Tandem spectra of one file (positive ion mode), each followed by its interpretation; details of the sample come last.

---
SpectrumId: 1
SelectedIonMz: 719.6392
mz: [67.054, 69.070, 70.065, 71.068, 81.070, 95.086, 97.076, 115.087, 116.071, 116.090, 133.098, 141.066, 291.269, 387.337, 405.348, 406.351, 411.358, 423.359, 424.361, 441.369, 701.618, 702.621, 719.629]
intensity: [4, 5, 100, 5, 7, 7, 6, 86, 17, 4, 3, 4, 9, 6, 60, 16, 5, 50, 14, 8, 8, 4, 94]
Small ions: 116.071 C5H10NO2+, 115.087 C5H11N2O+, 97.076 C5H9N2+, 95.086 C7H11+, 81.070 C6H9+, 70.065 C4H8N+. Formula: undetermined. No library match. tR 18.7 min.

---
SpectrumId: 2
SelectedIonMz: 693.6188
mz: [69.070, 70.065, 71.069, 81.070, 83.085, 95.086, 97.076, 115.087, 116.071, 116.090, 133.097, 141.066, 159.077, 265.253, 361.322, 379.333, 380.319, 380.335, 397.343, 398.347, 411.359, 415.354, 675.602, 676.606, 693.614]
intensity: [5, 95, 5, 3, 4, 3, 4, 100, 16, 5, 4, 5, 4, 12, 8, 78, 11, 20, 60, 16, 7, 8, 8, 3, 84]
C42H81N2O5+; most likely C42H80N2O5 as [M+H]+. No structure assigned. A better scan would help confirm this. Confidence 0.90. tR 18.7 min.
Peaks:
- m/z 693.614 C42H81N2O5+ precursor
- m/z 675.602 C42H79N2O4+ loss of H2O
- m/z 415.354 C23H47N2O4+
- m/z 411.359 C24H47N2O3+
- m/z 397.343 C23H45N2O3+
- m/z 380.319 C26H40N2+•
- m/z 379.333 C23H43N2O2+
- m/z 361.322 C23H41N2O+
- m/z 265.253 C18H33O+
- m/z 141.066 C6H9N2O2+
- m/z 133.097 C5H13N2O2+
- m/z 116.071 C5H10NO2+
- m/z 115.087 C5H11N2O+
- m/z 83.085 C6H11+
- m/z 70.065 C4H8N+
- m/z 69.070 C5H9+
Candidates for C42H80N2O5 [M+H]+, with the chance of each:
- CCCCCCCCCCCCCCCC(CC(=O)NC(CCCN)C(=O)O)OC(=O)CCCCCCCCCC1CC1CCCCCC, p=0.30
- CCCCCCCCCC=CCCCCCCCC(=O)OC(CCCCCCCCC)CCCCCCCC(=O)NC(CCCN)C(=O)O, p=0.06
- something else, p=0.64

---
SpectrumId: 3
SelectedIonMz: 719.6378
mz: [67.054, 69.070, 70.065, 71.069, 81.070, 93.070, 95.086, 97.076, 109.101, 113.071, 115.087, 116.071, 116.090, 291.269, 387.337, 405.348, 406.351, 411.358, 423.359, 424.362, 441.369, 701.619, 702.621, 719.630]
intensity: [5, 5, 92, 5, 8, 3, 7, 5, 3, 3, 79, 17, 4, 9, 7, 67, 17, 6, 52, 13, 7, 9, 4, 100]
Small ions: 116.071 C5H10NO2+, 115.087 C5H11N2O+, 97.076 C5H9N2+, 95.086 C7H11+, 81.070 C6H9+, 70.065 C4H8N+, 69.070 C5H9+, 67.054 C5H7+. Formula: undetermined. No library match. tR 18.7 min.

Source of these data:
Organisms in the study include: Alphaproteobacteria, Gammaproteobacteria, Epsilonproteobacteria, Rubrobacteridae
Instrument: maXis
Preparation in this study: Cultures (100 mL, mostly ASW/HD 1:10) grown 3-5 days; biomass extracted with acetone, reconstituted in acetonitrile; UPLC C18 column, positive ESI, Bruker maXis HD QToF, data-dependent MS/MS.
Material: bacterial cells
Extract: acetone extract of biomass
Method: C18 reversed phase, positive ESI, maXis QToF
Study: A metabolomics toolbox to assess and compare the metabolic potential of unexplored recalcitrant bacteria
